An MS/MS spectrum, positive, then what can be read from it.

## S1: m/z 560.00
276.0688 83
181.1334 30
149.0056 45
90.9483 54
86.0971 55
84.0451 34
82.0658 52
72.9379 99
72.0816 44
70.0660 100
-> Likely inorganic or metal-containing ion. This scan alone may not settle the call. (p = 0.78). It comes off at 351 s.

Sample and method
Mass spectrometer: Q Exactive
Material: sewage sludge
Project: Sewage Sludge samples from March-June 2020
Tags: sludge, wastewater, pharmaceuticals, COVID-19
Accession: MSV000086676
